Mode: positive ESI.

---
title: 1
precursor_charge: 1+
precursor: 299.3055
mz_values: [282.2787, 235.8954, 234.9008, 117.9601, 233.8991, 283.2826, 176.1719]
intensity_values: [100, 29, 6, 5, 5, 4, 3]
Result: [M+H]+ of C18H38N2O; probably N-(4-aminobutyl)tetradecanamide, CCCCCCCCCCCCCC(=O)NCCCCN or a near isomer. Estimated probability 0.74. Eluted at 150 s.
Fragment ions: 282.2787 C18H36NO+ (loss of NH3)
Possible structures for C18H38N2O [M+H]+ (probability): N-(4-aminobutyl)tetradecanamide, CCCCCCCCCCCCCC(=O)NCCCCN 0.20 | N-(2-aminoethyl)hexadecanamide, CCCCCCCCCCCCCCCC(=O)NCCN 0.15 | CCCCCCCCCCCCC(=O)NCCCCCN (in silico) 0.03 | something else 0.62

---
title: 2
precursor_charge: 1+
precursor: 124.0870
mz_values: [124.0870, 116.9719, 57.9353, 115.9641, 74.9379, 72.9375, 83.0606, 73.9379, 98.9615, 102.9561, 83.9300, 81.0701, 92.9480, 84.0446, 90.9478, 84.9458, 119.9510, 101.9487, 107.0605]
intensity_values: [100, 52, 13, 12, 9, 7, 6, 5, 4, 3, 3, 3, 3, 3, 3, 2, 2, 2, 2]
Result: Reads as inorganic or metal-containing ion. Estimated probability 0.80. Eluted at 153 s.

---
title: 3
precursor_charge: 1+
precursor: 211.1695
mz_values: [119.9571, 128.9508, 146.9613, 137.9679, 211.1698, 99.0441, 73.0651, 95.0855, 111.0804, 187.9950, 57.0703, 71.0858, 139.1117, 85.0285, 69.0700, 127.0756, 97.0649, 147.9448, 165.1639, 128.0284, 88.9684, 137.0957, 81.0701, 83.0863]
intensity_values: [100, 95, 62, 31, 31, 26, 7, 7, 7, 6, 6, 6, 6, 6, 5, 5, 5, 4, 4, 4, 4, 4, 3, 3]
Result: Tentative composition C13H23O2+. Some main peaks are unassigned, so the spectrum may be mixed. Eluted at 150 s.

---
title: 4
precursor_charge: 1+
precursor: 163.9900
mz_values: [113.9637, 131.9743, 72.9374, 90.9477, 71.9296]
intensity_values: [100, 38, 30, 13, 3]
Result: Reads as inorganic or metal-containing ion. Estimated probability 0.80. Eluted at 151 s.

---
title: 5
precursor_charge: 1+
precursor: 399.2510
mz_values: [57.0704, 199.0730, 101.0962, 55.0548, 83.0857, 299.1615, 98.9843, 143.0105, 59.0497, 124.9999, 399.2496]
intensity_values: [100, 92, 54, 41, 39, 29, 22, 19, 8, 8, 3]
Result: Tentatively Tri(butoxyethyl)phosphate, CCCCOCCOP(=O)(OCCOCCCC)OCCOCCCC (C18H39O7P, [M+H]+). Likely class: Organic phosphoric acids and derivatives. Estimated probability 0.51. Eluted at 153 s.
Fragment ions: 55.0548 C4H7+ | 57.0704 C4H9+ | 59.0497 C3H7O+ | 83.0857 C6H11+ | 98.9843 H4O4P+ | 101.0962 C6H13O+ | 124.9999 C2H6O4P+ | 143.0105 C2H8O5P+ | 199.0730 C6H16O5P+ | 299.1615 C12H28O6P+ | 399.2496 C18H40O7P+ precursor
Possible structures for C18H39O7P [M+H]+ (probability): Tri(butoxyethyl)phosphate, CCCCOCCOP(=O)(OCCOCCCC)OCCOCCCC 0.51 | something else 0.49

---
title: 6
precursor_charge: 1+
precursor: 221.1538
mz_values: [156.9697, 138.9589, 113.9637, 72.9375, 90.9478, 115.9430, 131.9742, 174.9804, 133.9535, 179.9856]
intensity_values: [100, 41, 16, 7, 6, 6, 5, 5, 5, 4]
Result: Tentative composition C14H21O2+. This ion alone may not settle the call. Some main peaks are unassigned, so the spectrum may be mixed. Eluted at 152 s.

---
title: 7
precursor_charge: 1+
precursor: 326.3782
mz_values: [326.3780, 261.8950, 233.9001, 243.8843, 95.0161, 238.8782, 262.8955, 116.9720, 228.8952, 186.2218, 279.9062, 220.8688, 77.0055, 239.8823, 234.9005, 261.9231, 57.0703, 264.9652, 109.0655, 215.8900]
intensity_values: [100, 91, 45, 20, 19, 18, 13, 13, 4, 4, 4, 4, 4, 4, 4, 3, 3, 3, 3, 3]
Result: Tentative composition C22H48N+. Some main peaks are unassigned, so the spectrum may be mixed. Eluted at 148 s.

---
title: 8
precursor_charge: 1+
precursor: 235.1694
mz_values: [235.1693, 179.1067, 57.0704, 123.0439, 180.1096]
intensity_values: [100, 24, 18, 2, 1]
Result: Tentatively 3,5-Ditert-butyl-4-hydroxybenzaldehyde, CC(C)(C)c1cc(C=O)cc(C(C)(C)C)c1O or a related isomer (C15H22O2, [M+H]+). Estimated probability 0.59. Eluted at 152 s.
Fragment ions: 57.0704 C4H9+ | 123.0439 C7H7O2+ | 179.1067 C11H15O2+ (loss of C4H8) | 235.1693 C15H23O2+ precursor
Possible structures for C15H22O2 [M+H]+ (probability): 3,5-Ditert-butyl-4-hydroxybenzaldehyde, CC(C)(C)c1cc(C=O)cc(C(C)(C)C)c1O 0.44 | 3,5-Di-tert-butylsalicylaldehyde, CC(C)(C)c1cc(C=O)c(O)c(C(C)(C)C)c1 0.06 | something else 0.50

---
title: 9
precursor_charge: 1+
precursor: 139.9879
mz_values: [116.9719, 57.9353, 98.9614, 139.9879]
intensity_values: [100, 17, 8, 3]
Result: Reads as inorganic or metal-containing ion. Estimated probability 0.80. Eluted at 151 s.

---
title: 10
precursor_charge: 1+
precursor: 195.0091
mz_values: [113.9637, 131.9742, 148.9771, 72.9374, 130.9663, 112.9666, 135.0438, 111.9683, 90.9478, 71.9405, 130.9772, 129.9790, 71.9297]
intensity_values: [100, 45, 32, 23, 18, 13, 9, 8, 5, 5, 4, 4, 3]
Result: Reads as inorganic or metal-containing ion. Estimated probability 0.80. Eluted at 153 s.

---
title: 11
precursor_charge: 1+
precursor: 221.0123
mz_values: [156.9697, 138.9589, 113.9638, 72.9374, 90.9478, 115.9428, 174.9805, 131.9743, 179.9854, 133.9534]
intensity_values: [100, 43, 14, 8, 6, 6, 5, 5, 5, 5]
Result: Reads as inorganic or metal-containing ion. Estimated probability 0.80. Eluted at 154 s.

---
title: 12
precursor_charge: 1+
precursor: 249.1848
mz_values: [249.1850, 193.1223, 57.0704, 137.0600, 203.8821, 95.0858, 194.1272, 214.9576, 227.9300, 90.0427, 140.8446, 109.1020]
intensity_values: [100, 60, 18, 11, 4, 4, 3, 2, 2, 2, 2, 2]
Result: [M+H]+ of C16H24O2; probably 3',5'-Bis(tert-butyl)-4'-hydroxyacetophenone, CC(=O)c1cc(C(C)(C)C)c(O)c(C(C)(C)C)c1 or a near isomer. Estimated probability 0.71. Eluted at 153 s.
Fragment ions: 57.0704 C4H9+ | 95.0858 C7H11+ | 137.0600 C8H9O2+ | 193.1223 C12H17O2+ (loss of C4H8) | 249.1850 C16H25O2+ precursor
Possible structures for C16H24O2 [M+H]+ (probability): 3',5'-Bis(tert-butyl)-4'-hydroxyacetophenone, CC(=O)c1cc(C(C)(C)C)c(O)c(C(C)(C)C)c1 0.37 | 1-(3,5-ditert-butyl-2-hydroxyphenyl)ethanone, CC(=O)c1cc(C(C)(C)C)cc(C(C)(C)C)c1O 0.03 | 7-tert-butyl-2,2,8-trimethyl-3,4-dihydrochromen-6-ol, Cc1c2c(cc(O)c1C(C)(C)C)CCC(C)(C)O2 0.03 | something else 0.57

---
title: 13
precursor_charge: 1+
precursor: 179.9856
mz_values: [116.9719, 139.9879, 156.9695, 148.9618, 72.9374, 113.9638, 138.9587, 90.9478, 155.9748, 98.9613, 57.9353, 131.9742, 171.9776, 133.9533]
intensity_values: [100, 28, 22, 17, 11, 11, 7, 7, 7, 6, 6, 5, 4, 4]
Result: Reads as iron adduct ion (FeC5H6N3O+). Estimated probability 0.97. Eluted at 154 s.

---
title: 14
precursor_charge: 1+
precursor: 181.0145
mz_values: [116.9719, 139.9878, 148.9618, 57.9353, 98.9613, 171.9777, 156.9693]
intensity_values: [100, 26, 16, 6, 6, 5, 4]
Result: Reads as inorganic or metal-containing ion. Estimated probability 0.80. Eluted at 152 s.

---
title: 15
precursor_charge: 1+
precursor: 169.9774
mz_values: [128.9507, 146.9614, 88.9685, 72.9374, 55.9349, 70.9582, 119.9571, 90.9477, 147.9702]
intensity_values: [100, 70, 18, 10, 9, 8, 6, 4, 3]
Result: Reads as inorganic or metal-containing ion. Estimated probability 0.80. Eluted at 152 s.

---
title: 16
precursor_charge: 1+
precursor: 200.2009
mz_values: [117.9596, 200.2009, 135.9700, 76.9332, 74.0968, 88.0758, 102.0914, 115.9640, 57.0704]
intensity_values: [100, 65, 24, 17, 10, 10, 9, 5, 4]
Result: Tentative composition C12H26NO+. Some main peaks are unassigned, so the spectrum may be mixed. Eluted at 150 s.

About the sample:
Mass spectrometer: Q Exactive
This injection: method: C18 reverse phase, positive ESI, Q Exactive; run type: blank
Project: ABX 3D Mouse Plates 17-21
